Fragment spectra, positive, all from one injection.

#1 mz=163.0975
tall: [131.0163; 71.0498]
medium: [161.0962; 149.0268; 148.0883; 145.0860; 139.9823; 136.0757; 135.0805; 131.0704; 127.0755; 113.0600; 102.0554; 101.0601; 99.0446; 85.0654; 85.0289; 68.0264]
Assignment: Neutral losses: H2O to 145.0860, 2 H2O to 127.0755. Ion C7H15O4+, likely [M+H]+ of C7H14O4; structure open. Retention time: 2.6 min.

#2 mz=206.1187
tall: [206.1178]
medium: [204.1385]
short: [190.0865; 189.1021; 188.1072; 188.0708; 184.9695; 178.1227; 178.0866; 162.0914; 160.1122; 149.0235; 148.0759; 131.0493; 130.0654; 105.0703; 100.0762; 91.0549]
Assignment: Neutral losses: H2O to 188.1072, CO to 178.1227, C2H4 to 178.0866, CH2O2 to 160.1122. Ion formula probably C12H16NO2+. Retention time: 2.6 min.

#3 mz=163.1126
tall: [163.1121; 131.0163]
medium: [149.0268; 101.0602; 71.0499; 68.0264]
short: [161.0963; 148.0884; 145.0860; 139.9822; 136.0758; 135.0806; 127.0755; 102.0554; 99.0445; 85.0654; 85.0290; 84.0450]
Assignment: Neutral losses: C6H6 to 85.0654. Ion C11H15O+, likely [M+H]+ of C11H14O; structure open. Retention time: 2.6 min.

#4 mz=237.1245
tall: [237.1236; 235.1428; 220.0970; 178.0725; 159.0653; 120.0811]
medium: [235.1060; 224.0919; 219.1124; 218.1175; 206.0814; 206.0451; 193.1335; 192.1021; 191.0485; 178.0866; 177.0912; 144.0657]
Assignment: Neutral losses: NH3 to 220.0970, CH5N to 206.0814, CO2 to 193.1335, CH3NO to 192.1021. Ion C12H17N2O3+, likely [M+H]+ of C12H16N2O3; structure open. Retention time: 2.6 min.

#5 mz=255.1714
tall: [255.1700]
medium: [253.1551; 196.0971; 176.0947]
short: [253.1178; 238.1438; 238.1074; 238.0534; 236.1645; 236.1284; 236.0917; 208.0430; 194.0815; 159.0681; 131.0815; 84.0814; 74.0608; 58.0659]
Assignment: Neutral losses: NH3 to 238.1438, C3H9N to 196.0971. Ion formula probably C13H23N2O3+. Retention time: 2.6 min.

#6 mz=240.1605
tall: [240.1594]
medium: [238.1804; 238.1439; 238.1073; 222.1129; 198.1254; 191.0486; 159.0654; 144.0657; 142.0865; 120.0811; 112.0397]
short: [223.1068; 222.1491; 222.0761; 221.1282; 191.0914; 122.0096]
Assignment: Neutral losses: H2O to 222.1491. By mass alone: 144.0657 C6H10NO3+, 120.0811 C8H10N+, 112.0397 C5H6NO2+. Commonly read as 120.0811 (phenylalanine immonium), though other structures fit. Formula: undetermined. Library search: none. Retention time: 2.6 min.

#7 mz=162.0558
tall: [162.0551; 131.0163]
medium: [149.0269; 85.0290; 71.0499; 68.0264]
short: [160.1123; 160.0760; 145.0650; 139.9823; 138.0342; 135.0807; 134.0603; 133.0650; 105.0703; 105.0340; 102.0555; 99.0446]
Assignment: Ion formula probably C9H8NO2+. Retention time: 2.6 min.

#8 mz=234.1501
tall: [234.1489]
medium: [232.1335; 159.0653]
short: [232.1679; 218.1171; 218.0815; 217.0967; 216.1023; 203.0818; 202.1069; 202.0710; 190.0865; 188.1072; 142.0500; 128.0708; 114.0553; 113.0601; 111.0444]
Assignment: Neutral losses: C2H6O to 188.1072. Ion formula probably C14H20NO2+. This scan alone may not settle the call. Retention time: 2.6 min.

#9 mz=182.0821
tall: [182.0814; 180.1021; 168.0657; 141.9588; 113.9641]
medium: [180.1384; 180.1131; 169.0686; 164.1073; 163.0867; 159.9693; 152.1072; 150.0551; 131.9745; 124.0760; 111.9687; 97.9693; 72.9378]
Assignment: Neutral losses: CH4O to 150.0551. Ion C9H12NO3+, likely [M+H]+ of C9H11NO3; structure open. Retention time: 2.6 min.

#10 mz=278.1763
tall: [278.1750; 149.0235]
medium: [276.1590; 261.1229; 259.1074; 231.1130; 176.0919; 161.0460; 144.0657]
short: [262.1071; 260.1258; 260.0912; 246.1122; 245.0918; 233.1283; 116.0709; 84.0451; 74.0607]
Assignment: Ion formula probably C16H24NO3+. Retention time: 2.6 min.

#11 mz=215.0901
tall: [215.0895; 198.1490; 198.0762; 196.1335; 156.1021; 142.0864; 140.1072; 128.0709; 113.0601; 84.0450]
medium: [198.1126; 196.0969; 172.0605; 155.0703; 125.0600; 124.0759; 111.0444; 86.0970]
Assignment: By mass alone: 111.0444 C6H7O2+, 84.0450 C4H6NO+. Commonly read as 84.0450 (glutamate or glutamine fragment), though other structures fit. Formula: undetermined. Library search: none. Retention time: 2.6 min.

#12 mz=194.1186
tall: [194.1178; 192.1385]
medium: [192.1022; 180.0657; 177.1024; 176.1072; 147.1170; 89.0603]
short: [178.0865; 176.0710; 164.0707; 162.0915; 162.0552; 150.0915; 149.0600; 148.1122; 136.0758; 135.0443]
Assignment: Neutral losses: H2O to 176.1072, CH4O to 162.0915, C3H9N to 135.0443. Ion C11H16NO2+, likely [M+H]+ of C11H15NO2; structure open. Retention time: 2.6 min.

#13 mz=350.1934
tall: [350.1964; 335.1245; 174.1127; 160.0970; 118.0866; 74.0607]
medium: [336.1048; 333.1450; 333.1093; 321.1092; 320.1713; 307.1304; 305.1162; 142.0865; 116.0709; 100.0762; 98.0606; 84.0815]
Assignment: By mass alone: 118.0866 C5H12NO2+, 100.0762 C5H10NO+, 98.0606 C5H8NO+, 84.0815 C5H10N+, 74.0607 C3H8NO+. Formula: undetermined. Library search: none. Retention time: 2.6 min.

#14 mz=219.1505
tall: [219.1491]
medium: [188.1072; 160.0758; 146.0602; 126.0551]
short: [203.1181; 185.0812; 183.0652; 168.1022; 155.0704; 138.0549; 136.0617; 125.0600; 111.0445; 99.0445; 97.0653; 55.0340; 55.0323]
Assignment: Neutral losses: CH5N to 188.1072, C3H9N to 160.0758. Ion C13H19N2O+, likely [M+H]+ of C13H18N2O; structure open. Retention time: 2.6 min.

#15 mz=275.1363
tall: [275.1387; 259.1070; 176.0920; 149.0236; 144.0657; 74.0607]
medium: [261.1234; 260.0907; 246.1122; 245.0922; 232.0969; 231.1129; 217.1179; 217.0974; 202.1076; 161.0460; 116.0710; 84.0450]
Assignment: By mass alone: 144.0657 C6H10NO3+, 116.0710 C5H10NO2+, 84.0450 C4H6NO+, 74.0607 C3H8NO+. Commonly read as 84.0450 (glutamate or glutamine fragment), though other structures fit. Formula: undetermined. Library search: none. Retention time: 2.6 min.

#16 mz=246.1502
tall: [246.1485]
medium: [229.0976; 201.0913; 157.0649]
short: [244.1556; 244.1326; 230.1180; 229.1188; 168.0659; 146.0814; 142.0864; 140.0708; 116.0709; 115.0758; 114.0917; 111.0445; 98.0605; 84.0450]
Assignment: Neutral losses: C2H7N to 201.0913. Ion formula probably C15H20NO2+. Retention time: 2.6 min.

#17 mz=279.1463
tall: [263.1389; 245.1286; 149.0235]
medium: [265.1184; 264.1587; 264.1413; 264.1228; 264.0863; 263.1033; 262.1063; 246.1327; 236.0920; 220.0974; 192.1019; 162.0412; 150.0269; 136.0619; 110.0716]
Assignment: Formula: undetermined. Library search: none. Retention time: 2.6 min.

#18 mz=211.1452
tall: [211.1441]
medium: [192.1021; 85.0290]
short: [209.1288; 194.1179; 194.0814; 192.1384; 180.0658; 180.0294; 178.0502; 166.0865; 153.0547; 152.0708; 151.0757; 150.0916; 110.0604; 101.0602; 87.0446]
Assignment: Neutral losses: NH3 to 194.1179, C2H7N to 166.0865, C3H9N to 152.0708. Ion formula probably C11H19N2O2+. Retention time: 2.6 min.

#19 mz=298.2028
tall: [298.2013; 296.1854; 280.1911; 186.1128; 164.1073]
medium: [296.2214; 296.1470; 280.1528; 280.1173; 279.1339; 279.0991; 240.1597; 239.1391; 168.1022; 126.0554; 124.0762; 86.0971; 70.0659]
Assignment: Neutral losses: H2O to 280.1911. Ion C16H28NO4+, likely [M+H]+ of C16H27NO4; structure open. Retention time: 2.7 min.

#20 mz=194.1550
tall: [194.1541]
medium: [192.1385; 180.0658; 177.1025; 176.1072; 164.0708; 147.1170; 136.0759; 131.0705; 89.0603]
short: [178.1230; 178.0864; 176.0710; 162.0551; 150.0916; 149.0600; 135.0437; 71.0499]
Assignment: Ion formula probably C12H20NO+. This spectrum alone may not be enough to confirm it. Retention time: 2.7 min.

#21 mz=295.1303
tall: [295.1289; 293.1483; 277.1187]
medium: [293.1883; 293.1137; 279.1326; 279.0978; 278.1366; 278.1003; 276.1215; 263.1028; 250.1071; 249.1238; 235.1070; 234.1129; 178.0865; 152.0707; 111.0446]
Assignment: Neutral losses: H2O to 277.1187, CH4O to 263.1028, CH2O2 to 249.1238. Ion C14H19N2O5+, likely [M+H]+ of C14H18N2O5; structure open. Retention time: 2.7 min.
Chance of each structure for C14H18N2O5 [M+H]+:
NC(=O)CCC(C(=O)O)N1C(=O)C2C3CCC(C3)C2C1=O 0.07
NC(=O)C(CCC(=O)O)N1C(=O)C2C3CCC(C3)C2C1=O 0.05
something else 0.88

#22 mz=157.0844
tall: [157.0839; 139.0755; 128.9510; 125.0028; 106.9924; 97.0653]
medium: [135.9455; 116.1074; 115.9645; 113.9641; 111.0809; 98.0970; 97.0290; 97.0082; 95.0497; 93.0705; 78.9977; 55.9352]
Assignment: By mass alone: 111.0809 C7H11O+, 97.0290 C5H5O2+. Formula: undetermined. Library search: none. Retention time: 2.7 min.

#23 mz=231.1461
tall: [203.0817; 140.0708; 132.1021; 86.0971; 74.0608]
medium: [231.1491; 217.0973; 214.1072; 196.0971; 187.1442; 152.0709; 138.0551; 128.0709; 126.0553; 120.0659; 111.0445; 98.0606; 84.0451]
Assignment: Ion formula probably C9H19N4O3+. Retention time: 2.7 min.

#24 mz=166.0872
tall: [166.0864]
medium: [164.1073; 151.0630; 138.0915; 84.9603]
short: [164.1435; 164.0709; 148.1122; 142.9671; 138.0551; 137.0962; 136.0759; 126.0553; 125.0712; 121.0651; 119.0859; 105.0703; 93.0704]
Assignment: Neutral losses: CO to 138.0915, C2H4 to 138.0551, CH2O to 136.0759, CH3NO to 121.0651. Ion C9H12NO2+, likely [M+H]+ of C9H11NO2; structure open. Retention time: 2.7 min.

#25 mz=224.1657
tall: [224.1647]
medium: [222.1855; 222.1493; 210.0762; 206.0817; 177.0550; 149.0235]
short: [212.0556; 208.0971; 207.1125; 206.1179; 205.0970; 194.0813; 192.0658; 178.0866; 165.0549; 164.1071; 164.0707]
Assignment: Ion C13H22NO2+, likely [M+H]+ of C13H21NO2; structure open. Retention time: 2.7 min.

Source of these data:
Listed for the study as a whole: Synechococcus, environmental samples
Mass spectrometer: Q Exactive HF-X
Preparation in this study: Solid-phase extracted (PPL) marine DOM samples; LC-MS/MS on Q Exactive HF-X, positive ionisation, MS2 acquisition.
Method: positive mode, MS2, Q Exactive HF-X
Study: DOM Interlab-LCMS 2021 - lab 18
